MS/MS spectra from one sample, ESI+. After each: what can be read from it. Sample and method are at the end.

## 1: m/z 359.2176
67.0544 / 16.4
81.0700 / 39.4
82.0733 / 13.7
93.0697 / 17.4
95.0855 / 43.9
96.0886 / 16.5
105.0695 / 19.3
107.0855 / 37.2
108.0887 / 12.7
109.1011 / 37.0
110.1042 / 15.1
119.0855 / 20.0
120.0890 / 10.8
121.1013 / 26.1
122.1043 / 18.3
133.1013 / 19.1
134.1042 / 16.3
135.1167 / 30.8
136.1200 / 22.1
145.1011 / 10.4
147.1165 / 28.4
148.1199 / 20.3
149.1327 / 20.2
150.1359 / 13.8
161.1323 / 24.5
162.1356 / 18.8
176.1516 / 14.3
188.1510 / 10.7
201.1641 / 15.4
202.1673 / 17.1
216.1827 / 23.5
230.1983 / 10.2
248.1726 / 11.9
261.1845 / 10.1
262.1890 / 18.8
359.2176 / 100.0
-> Low-mass fragments fit 161.1323 C12H17+, 149.1327 C11H17+, 147.1165 C11H15+, 145.1011 C11H13+, 135.1167 C10H15+, 133.1013 C10H13+, 121.1013 C9H13+, 119.0855 C9H11+, 109.1011 C8H13+, 107.0855 C8H11+, 105.0695 C8H9+, 95.0855 C7H11+, 93.0697 C7H9+, 81.0700 C6H9+, 67.0544 C5H7+. Candidate ion formulas, none certain: C17H31N2O6+, score 0.10. It comes off at 5.4 min.

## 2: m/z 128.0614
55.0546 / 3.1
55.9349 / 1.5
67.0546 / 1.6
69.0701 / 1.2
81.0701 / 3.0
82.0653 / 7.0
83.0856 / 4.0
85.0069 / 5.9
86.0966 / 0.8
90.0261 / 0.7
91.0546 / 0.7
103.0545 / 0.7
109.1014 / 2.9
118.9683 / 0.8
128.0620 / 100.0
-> Low-mass fragments fit 91.0546 C7H7+, 67.0546 C5H7+. It comes off at 5.4 min.

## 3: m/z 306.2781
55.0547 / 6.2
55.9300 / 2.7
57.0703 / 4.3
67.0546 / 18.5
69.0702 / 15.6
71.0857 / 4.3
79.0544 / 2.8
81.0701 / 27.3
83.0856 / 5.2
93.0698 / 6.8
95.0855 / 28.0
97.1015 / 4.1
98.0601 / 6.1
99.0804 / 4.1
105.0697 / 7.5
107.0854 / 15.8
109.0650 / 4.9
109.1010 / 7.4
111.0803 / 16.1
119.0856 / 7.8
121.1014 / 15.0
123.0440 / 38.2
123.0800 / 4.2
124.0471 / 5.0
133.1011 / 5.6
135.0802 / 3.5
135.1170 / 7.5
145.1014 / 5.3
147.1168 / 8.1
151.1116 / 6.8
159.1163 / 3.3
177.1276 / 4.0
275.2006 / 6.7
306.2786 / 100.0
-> Tentative composition C20H36NO+. Confidence 0.80. It comes off at 5.7 min.
Annotated peaks: 55.0547: C4H7+; 57.0703: C4H9+; 67.0546: C5H7+; 69.0702: C5H9+; 71.0857: C5H11+; 79.0544: C6H7+; 81.0701: C6H9+; 83.0856: C6H11+; 93.0698: C7H9+; 95.0855: C7H11+; 97.1015: C7H13+; 98.0601: C5H8NO+; 99.0804: C6H11O+; 105.0697: C8H9+; 107.0854: C8H11+; 109.0650: C7H9O+; 109.1010: C8H13+; 111.0803: C7H11O+; 119.0856: C9H11+; 121.1014: C9H13+; 123.0800: C8H11O+; 133.1011: C10H13+; 135.0802: C9H11O+; 135.1170: C10H15+; 145.1014: C11H13+; 147.1168: C11H15+; 151.1116: C10H15O+; 159.1163: C12H15+; 177.1276: C12H17O+; 306.2786: precursor

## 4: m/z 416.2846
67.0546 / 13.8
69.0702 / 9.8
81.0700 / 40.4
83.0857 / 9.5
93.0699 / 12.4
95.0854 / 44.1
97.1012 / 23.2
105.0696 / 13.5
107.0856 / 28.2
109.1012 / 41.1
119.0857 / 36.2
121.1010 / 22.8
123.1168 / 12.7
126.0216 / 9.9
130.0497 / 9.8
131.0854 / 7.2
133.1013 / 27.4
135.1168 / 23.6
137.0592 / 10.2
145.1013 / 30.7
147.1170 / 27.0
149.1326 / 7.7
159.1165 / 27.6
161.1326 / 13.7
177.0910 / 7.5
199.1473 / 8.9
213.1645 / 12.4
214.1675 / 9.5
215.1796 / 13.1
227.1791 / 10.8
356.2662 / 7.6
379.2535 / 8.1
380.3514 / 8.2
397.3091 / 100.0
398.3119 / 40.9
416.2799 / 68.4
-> Low-mass fragments fit 161.1326 C12H17+, 159.1165 C12H15+, 149.1326 C11H17+, 147.1170 C11H15+, 145.1013 C11H13+, 135.1168 C10H15+, 133.1013 C10H13+, 131.0854 C10H11+, 130.0497 C5H8NO3+, 123.1168 C9H15+, 121.1010 C9H13+, 119.0857 C9H11+, 109.1012 C8H13+, 107.0856 C8H11+, 105.0696 C8H9+, 97.1012 C7H13+, 95.0854 C7H11+, 93.0699 C7H9+, 83.0857 C6H11+, 81.0700 C6H9+, 69.0702 C5H9+, 67.0546 C5H7+. It comes off at 5.8 min.

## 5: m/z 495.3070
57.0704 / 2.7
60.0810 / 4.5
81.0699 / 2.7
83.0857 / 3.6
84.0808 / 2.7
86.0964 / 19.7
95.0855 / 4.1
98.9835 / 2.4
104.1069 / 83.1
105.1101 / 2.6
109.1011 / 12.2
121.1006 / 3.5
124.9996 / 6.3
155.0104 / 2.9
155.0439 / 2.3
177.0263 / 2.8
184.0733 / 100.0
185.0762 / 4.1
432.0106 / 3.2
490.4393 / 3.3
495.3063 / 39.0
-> Low-mass fragments fit 109.1011 C8H13+, 104.1069 C5H14NO+, 86.0964 C5H12N+. Often a marker: 104.1069 (choline); isomers are possible. It comes off at 5.8 min.

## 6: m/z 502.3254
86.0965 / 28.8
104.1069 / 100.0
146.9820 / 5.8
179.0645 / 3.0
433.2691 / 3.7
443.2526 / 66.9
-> Likely formula C24H50NO6P ([M+Na]+, ion C24H50NNaO6P+). Class: Glycerophospholipids. Confidence 1.00. It comes off at 6.0 min.
Annotated peaks: 86.0965: C5H12N+; 104.1069: C5H14NO+; 146.9820: C2H5NaO4P+; 443.2526: C21H41NaO6P+ loss of C3H9N

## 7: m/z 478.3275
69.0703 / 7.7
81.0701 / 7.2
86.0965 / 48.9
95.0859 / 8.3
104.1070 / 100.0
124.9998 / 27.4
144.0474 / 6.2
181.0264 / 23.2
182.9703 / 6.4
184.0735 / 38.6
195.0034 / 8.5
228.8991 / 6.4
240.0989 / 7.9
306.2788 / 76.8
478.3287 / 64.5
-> Likely formula C24H48NO6P ([M+H]+, ion C24H49NO6P+). Class: Glycerophospholipids. Confidence 0.89. It comes off at 6.0 min.
Annotated peaks: 69.0703: C5H9+; 81.0701: C6H9+; 86.0965: C5H12N+; 95.0859: C7H11+; 104.1070: C5H14NO+; 124.9998: C2H6O4P+; 181.0264: C5H10O5P+; 184.0735: C5H15NO4P+; 240.0989: C8H19NO5P+; 306.2788: C20H36NO+; 478.3287: precursor

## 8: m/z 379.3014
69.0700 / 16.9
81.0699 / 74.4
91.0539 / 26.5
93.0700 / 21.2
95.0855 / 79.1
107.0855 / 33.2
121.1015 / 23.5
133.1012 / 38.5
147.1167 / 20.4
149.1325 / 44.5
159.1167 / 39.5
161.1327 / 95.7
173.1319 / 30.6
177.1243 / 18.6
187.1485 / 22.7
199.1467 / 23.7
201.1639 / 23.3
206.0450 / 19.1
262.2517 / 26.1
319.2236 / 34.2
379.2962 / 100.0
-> Low-mass fragments fit 173.1319 C13H17+, 161.1327 C12H17+, 159.1167 C12H15+, 149.1325 C11H17+, 147.1167 C11H15+, 133.1012 C10H13+, 121.1015 C9H13+, 107.0855 C8H11+, 95.0855 C7H11+, 93.0700 C7H9+, 91.0539 C7H7+, 81.0699 C6H9+, 69.0700 C5H9+. Often a marker: 91.0539 (benzyl or tropylium); isomers are possible. It comes off at 6.1 min.

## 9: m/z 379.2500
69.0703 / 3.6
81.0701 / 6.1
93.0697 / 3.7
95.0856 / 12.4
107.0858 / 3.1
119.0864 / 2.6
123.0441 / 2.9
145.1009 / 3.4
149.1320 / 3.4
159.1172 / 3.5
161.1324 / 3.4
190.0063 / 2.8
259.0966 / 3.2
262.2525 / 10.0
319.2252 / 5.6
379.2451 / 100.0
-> Low-mass fragments fit 161.1324 C12H17+, 159.1172 C12H15+, 149.1320 C11H17+, 145.1009 C11H13+, 123.0441 C7H7O2+, 107.0858 C8H11+, 95.0856 C7H11+, 93.0697 C7H9+, 81.0701 C6H9+, 69.0703 C5H9+. Candidate ion formulas, none certain: C22H36ClN2O+, score 0.15. It comes off at 6.1 min.

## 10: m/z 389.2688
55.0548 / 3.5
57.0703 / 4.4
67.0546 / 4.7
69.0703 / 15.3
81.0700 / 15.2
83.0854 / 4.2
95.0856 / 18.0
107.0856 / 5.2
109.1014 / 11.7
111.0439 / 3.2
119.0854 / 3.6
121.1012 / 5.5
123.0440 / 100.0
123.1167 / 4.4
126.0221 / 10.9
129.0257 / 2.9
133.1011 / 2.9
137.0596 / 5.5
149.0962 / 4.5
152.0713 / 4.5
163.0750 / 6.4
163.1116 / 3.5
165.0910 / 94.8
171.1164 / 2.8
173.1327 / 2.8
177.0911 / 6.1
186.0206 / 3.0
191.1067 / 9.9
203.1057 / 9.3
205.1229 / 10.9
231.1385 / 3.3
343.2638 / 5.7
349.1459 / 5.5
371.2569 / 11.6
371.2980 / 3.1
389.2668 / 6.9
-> Tentative composition C24H37O4+. This scan alone may not settle the call. Confidence 0.88. It comes off at 6.5 min.
Annotated peaks: 57.0703: C4H9+; 67.0546: C5H7+; 69.0703: C5H9+; 81.0700: C6H9+; 83.0854: C6H11+; 95.0856: C7H11+; 107.0856: C8H11+; 109.1014: C8H13+; 121.1012: C9H13+; 123.0440: C7H7O2+; 123.1167: C9H15+; 137.0596: C8H9O2+; 149.0962: C10H13O+; 163.0750: C10H11O2+; 165.0910: C10H13O2+; 177.0911: C11H13O2+; 191.1067: C12H15O2+; 203.1057: C13H15O2+; 205.1229: C13H17O2+; 343.2638: C23H35O2+ loss of CH2O2; 371.2569: C24H35O3+ loss of H2O; 389.2668: precursor

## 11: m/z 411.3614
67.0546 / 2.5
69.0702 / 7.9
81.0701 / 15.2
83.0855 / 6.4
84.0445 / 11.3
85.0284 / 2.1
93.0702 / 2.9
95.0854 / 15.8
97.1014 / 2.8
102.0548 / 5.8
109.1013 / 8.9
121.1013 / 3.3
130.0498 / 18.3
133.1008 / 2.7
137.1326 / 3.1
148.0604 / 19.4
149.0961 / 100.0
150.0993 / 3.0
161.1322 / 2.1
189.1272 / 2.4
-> Likely formula C29H46O ([M+H]+, ion C29H47O+). Confidence 0.79. It comes off at 6.7 min.
Annotated peaks: 69.0702: C5H9+; 81.0701: C6H9+; 83.0855: C6H11+; 95.0854: C7H11+; 109.1013: C8H13+; 149.0961: C10H13O+
Ranked candidates for C29H46O [M+H]+: CC(C)=CCCC(C)CCCC(C)=CCCC1(C)CCc2cc(C)c(C)c(C)c2O1: 0.13; CC(C)=CCCC(C)=CCCC(C)CCCC1(C)CCc2c(C)cc(C)c(C)c2O1 (in silico): 0.07; something else: 0.80

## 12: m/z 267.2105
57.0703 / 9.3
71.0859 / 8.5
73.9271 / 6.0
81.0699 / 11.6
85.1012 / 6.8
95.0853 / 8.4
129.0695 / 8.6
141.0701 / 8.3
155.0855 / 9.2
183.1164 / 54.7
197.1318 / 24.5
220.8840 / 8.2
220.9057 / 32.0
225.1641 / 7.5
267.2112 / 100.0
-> Composition C20H27+; not identified further. This scan alone may not settle the call. Confidence 0.96. It comes off at 7.4 min.
Annotated peaks: 57.0703: C4H9+; 71.0859: C5H11+; 81.0699: C6H9+; 85.1012: C6H13+; 95.0853: C7H11+; 129.0695: C10H9+; 141.0701: C11H9+; 155.0855: C12H11+; 183.1164: C14H15+ loss of C6H12; 197.1318: C15H17+ loss of C5H10; 225.1641: C17H21+ loss of C3H6; 267.2112: precursor

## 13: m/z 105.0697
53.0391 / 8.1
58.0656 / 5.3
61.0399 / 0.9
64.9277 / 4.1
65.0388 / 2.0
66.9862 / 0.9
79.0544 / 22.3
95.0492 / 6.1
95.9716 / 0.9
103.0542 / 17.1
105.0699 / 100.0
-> Composition C8H9+; not identified further. It comes off at 7.5 min.

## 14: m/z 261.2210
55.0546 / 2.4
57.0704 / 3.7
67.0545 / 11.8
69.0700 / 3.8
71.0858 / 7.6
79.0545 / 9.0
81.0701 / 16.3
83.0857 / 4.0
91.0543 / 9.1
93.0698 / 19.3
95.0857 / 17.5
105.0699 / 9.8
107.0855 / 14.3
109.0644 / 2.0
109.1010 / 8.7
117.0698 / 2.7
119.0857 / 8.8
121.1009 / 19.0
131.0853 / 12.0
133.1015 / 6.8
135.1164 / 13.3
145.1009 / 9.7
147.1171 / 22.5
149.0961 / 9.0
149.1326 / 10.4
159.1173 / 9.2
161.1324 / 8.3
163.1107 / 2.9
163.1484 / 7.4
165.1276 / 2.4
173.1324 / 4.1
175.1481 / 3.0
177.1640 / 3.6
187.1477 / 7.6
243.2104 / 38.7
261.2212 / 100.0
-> Tentatively the lipid FA 18:3 (C18H30O2, [M+H-H2O]+). Confidence 0.53. It comes off at 7.9 min.
Annotated peaks: 55.0546: C4H7+; 57.0704: C4H9+; 67.0545: C5H7+; 69.0700: C5H9+; 71.0858: C5H11+; 79.0545: C6H7+; 81.0701: C6H9+; 83.0857: C6H11+; 91.0543: C7H7+; 93.0698: C7H9+; 95.0857: C7H11+; 105.0699: C8H9+; 107.0855: C8H11+; 109.0644: C7H9O+; 109.1010: C8H13+; 117.0698: C9H9+; 119.0857: C9H11+; 121.1009: C9H13+; 131.0853: C10H11+; 133.1015: C10H13+; 135.1164: C10H15+; 145.1009: C11H13+; 147.1171: C11H15+; 149.0961: C10H13O+; 149.1326: C11H17+; 159.1173: C12H15+; 161.1324: C12H17+; 163.1484: C12H19+ loss of C6H10O; 165.1276: C11H17O+ loss of C7H12; 173.1324: C13H17+ loss of C5H12O; 175.1481: C13H19+ loss of C5H10O; 177.1640: C13H21+ loss of C5H8O; 187.1477: C14H19+ loss of C4H10O; 243.2104: C18H27+ loss of H2O; 261.2212: precursor

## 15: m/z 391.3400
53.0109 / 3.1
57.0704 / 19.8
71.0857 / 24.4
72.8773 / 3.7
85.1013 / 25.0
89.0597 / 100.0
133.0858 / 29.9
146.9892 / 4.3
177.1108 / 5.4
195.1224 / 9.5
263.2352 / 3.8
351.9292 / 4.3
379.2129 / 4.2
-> Tentatively 2-[2-[2-(2-tetradecoxyethoxy)ethoxy]ethoxy]ethanol, CCCCCCCCCCCCCCOCCOCCOCCOCCO or a related isomer (C22H46O5, [M+H]+). Confidence 0.64. It comes off at 7.9 min.
Annotated peaks: 57.0704: C4H9+; 71.0857: C5H11+; 85.1013: C6H13+; 195.1224: C8H19O5+
Ranked candidates for C22H46O5 [M+H]+: 2-[2-[2-(2-tetradecoxyethoxy)ethoxy]ethoxy]ethanol, CCCCCCCCCCCCCCOCCOCCOCCOCCO: 0.64; something else: 0.36

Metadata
Source: Homo sapiens
Acquired on: Q Exactive
Preparation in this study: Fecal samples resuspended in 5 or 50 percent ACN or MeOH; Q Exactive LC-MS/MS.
Sample metadata: extract: 50% methanol; material: feces
Data set: Fecal characterization test dataset
Keywords: feces
